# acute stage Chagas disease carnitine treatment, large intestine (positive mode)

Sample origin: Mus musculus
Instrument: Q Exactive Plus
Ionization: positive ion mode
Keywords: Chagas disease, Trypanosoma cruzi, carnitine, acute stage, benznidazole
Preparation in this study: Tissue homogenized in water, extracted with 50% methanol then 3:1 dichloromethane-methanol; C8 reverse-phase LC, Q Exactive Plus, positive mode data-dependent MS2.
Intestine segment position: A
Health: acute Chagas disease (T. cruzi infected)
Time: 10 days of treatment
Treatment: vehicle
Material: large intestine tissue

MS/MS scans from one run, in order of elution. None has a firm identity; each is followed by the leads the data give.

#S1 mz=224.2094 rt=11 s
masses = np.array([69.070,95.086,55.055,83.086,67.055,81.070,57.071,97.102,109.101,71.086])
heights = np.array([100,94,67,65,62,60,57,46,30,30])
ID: Low-mass fragments fit 71.086 C5H11+, 57.071 C4H9+.

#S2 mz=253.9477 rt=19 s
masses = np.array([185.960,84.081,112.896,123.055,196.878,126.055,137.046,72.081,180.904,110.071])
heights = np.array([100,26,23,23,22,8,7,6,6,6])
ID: Not annotated.

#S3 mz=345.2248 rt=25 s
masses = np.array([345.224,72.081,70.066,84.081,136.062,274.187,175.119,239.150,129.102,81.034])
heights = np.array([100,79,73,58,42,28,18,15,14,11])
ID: [M+H]+ of C14H28N6O4; a weak lead is Gly-Ile-Arg, CCC(C)C(NC(=O)CN)C(=O)NC(CCCN=C(N)N)C(=O)O or something close to it. Confidence 0.51.
Fragment ions: 345.224 = C14H29N6O4+ (precursor) | 274.187 = C11H24N5O3+ (loss of C3H5NO) | 239.150 = C11H19N4O2+ | 175.119 = C6H15N4O2+ | 136.062 = C5H6N5+ | 129.102 = C6H13N2O+ | 84.081 = C5H10N+ | 81.034 = C5H5O+ | 72.081 = C4H10N+ | 70.066 = C4H8N+
